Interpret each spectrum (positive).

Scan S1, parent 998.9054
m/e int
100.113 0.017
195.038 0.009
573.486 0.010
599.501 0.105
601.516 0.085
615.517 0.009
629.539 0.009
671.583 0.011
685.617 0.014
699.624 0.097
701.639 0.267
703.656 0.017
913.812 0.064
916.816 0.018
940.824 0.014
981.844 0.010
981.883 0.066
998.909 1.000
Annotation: The ion is C64H120NO6+. Likely class: Glycerolipids. Confidence 0.99. tR 680 s.
Peak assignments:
  998.909: precursor
  981.883: C64H117O6+
  913.812: C58H107NO6+•
  703.656: C46H87O4+
  699.624: C46H83O4+
  685.617: C45H81O4+
  601.516: C39H69O4+
  599.501: C39H67O4+

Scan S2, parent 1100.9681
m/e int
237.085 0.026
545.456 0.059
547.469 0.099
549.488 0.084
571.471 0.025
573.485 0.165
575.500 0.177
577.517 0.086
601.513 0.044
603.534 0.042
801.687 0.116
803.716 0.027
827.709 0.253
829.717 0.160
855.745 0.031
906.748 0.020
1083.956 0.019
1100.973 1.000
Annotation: Tentative composition C69H130NO8+. tR 662 s.

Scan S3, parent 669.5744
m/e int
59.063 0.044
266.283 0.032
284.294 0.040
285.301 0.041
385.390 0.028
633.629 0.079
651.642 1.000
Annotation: Reads as inorganic or metal-containing ion. Confidence 0.80. tR 505 s.

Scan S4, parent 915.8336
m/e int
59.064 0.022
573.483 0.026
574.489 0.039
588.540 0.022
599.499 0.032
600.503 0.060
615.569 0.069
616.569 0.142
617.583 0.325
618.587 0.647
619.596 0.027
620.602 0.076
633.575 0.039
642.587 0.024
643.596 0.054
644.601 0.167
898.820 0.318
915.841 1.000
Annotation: The ion is C59H111O6+. This ion alone may not settle the call. tR 665 s.

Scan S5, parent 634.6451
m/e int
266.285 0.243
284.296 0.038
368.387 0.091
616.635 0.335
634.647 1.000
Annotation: The ion is C42H84NO2+. Confidence 1.00. tR 545 s.
Peak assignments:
  634.647: precursor
  368.387: C24H50NO+
  284.296: C18H38NO+
  266.285: C18H36N+

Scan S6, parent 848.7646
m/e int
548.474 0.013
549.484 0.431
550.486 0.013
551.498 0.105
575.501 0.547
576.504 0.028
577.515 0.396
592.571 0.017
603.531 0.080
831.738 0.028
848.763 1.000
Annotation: Tentative composition C53H100NO6+. What was isolated is the M+2 isotope of that ion. tR 673 s.

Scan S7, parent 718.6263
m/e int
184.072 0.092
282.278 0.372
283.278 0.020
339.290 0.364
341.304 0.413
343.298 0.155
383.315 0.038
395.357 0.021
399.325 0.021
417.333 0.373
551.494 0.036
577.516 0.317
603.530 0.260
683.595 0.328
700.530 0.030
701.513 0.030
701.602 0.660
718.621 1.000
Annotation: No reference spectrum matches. Ranked ion formulas (unconfirmed): C43H85NNaO5+, score 0.19. Precursor loses NH3 to 701.602, H2O + NH3 to 683.595. tR 531 s.

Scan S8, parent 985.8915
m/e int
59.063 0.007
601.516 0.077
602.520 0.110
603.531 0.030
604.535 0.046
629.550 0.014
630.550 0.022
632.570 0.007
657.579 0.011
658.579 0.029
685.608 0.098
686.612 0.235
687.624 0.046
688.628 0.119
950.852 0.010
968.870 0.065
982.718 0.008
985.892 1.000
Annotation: Tentative composition C62H117N2O6+. This ion alone may not settle the call. Confidence 0.78. tR 665 s.
Peak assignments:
  985.892: precursor
  968.870: C62H114NO6+
  950.852: C62H112NO5+
  688.628: C44H82NO4+
  687.624: C40H83N2O6+
  686.612: C44H80NO4+
  685.608: C40H81N2O6+
  658.579: C42H76NO4+
  630.550: C40H72NO4+
  604.535: C38H70NO4+
  603.531: C34H71N2O6+

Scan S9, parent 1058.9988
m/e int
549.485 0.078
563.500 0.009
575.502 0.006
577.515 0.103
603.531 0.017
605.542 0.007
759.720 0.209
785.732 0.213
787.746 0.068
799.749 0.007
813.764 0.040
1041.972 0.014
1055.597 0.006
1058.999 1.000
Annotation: Tentative composition C68H132NO6+. Confidence 0.81. tR 747 s.
Peak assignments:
  1058.999: precursor
  1041.972: C68H129O6+
  813.764: C53H99NO4+•
  787.746: C51H97NO4+•
  785.732: C51H95NO4+•
  759.720: C50H95O4+
  603.531: C39H71O4+

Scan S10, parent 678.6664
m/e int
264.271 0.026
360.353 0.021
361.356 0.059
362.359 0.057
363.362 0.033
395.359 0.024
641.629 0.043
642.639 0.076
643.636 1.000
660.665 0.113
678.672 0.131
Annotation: Tentatively the lipid Cer 44:1;O2 (C44H87NO3, [M+H]+). Confidence 0.65. tR 561 s.
Peak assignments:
  678.672: precursor
  660.665: C44H86NO2+
  643.636: C44H83O2+

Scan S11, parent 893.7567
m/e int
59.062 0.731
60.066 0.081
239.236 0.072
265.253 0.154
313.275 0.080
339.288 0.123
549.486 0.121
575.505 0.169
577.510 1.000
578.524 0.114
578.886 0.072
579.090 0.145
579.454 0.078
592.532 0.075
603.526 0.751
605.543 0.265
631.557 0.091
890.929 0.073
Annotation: The ion is C56H102NaO6+. This ion alone may not settle the call. tR 636 s.

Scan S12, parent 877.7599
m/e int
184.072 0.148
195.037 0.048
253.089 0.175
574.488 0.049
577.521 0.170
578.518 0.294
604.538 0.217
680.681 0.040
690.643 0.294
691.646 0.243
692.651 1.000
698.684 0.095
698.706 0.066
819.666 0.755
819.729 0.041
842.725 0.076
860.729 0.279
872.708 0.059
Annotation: Tentative composition C53H101N2O7+. This ion alone may not settle the call. tR 532 s.

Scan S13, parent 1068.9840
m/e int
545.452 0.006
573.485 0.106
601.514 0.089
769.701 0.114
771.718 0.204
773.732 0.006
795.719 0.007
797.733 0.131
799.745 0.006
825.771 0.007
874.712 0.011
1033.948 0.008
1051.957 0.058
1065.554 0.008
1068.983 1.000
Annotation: The ion is C69H130NO6+. tR 723 s.

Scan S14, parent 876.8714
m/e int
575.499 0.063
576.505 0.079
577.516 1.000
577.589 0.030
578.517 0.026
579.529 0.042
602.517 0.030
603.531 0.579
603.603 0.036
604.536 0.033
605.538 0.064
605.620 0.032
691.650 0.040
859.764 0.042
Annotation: Tentative composition C57H114NO4+. This ion alone may not settle the call. Much of the strong signal is not assigned to this ion. tR 709 s.

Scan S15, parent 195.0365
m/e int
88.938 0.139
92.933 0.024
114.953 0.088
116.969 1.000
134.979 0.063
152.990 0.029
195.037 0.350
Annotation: Reads as inorganic or metal-containing ion. Confidence 0.80. tR 543 s.

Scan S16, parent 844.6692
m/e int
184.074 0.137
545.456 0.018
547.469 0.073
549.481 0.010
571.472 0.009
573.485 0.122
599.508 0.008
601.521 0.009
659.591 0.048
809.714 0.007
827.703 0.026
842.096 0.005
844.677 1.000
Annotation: Tentative composition C48H95NO8P+. Confidence 0.59. tR 694 s.
Peak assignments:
  844.677: precursor
  547.469: C35H63O4+
  184.074: C5H15NO4P+

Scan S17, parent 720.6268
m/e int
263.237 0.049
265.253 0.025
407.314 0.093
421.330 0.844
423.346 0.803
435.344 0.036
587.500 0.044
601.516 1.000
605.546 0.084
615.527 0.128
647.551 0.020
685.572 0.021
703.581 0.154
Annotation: Tentative composition C45H84NO5+. What was isolated is the M+2 isotope of that ion. Confidence 0.52. tR 531 s.

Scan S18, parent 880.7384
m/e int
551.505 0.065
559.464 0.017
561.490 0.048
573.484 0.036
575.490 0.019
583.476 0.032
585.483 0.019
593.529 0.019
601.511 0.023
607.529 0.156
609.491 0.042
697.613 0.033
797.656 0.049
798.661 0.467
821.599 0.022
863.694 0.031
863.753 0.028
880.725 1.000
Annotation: Tentative composition C56H98NO6+. Confidence 0.76. tR 592 s.
Peak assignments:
  798.661: C50H88NO6+
  797.656: C50H87NO6+•
  697.613: C46H81O4+
  609.491: C40H65O4+
  607.529: C38H71O5+
  593.529: C41H69O2+
  583.476: C38H63O4+
  573.484: C37H65O4+
  561.490: C36H65O4+
  551.505: C35H67O4+

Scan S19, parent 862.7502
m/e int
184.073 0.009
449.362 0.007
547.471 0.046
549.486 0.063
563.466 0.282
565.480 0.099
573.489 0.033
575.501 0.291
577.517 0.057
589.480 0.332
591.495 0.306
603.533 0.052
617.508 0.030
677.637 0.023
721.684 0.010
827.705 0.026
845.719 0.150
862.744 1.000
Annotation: C53H100NO7+; most likely C53H96O7 as [M+NH4]+. No structure assigned. Confidence 0.99. tR 562 s.
Peak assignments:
  862.744: precursor
  845.719: C53H97O7+
  603.533: C39H71O4+
  591.495: C37H67O5+
  589.480: C37H65O5+
  577.517: C37H69O4+
  575.501: C37H67O4+
  573.489: C37H65O4+
  565.480: C35H65O5+
  563.466: C35H63O5+
  549.486: C35H65O4+
  547.471: C35H63O4+

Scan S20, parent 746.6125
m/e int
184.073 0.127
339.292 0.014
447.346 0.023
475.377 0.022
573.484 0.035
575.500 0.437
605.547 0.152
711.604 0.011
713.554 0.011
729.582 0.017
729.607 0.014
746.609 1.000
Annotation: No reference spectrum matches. Ranked ion formulas (unconfirmed): C41H85N3O6P+, score 0.57. If right, neutral C41H84N3O6P, [M+H]+. tR 541 s.

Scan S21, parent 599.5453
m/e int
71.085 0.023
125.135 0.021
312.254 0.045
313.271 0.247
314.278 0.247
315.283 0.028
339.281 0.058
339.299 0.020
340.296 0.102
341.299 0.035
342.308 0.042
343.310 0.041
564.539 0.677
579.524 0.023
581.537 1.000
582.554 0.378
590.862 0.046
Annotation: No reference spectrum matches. Ranked ion formulas (unconfirmed): C39H71N2O2+, score 0.69. If right, neutral C39H70N2O2, [M+H]+. Under C39H71N2O2+: main product ions: 581.537 C39H69N2O+, 343.310 C23H39N2+. Precursor loses H2O to 581.537. tR 513 s.

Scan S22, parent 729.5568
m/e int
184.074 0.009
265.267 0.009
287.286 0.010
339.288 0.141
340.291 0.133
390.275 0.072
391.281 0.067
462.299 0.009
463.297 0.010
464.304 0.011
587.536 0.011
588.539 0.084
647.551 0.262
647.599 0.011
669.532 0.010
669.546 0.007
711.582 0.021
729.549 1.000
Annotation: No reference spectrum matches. Ranked ion formulas (unconfirmed): C40H78N2O7P+, score 0.09. Precursor loses C2H8NO4P to 588.539. tR 543 s.

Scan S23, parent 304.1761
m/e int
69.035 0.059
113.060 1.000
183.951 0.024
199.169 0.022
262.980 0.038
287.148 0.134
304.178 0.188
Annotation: [M+NH4]+ of C14H22O6; a weak lead is C=C(C)C(=O)OCCOCCOCCOC(=O)C(=C)C or something close to it. Confidence 0.52. tR 747 s.
Peak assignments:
  304.178: precursor
  287.148: C14H23O6+
  113.060: C6H9O2+
Candidates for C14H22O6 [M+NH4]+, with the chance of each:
  C=C(C)C(=O)OCCOCCOCCOC(=O)C(=C)C (0.47)
  none of these (0.53)

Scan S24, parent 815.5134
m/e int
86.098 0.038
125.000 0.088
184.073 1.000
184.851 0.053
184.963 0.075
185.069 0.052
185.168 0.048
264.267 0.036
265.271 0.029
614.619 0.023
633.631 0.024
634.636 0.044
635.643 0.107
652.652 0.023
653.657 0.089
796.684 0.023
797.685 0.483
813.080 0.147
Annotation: Tentative composition C42H76N2O11P+. Confidence 0.52. tR 509 s.
Peak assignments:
  185.069: C4H14N2O4P+
  184.073: C5H15NO4P+
  125.000: C2H6O4P+

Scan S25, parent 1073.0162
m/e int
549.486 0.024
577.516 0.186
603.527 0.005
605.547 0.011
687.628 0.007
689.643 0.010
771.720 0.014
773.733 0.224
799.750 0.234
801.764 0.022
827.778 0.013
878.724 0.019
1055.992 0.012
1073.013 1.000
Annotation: Tentative composition C69H134NO6+. tR 755 s.

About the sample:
Organism: Mus musculus
Study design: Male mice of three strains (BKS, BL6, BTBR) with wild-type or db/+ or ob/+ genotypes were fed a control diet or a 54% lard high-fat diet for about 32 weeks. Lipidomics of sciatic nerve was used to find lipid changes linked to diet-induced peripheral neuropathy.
Material: sciatic nerve
Method: QTOF positive mode
Genotype: wild type
Strain: BKS (C57BLKS/J)
Treatment: control diet
Time: 36 weeks of age
Data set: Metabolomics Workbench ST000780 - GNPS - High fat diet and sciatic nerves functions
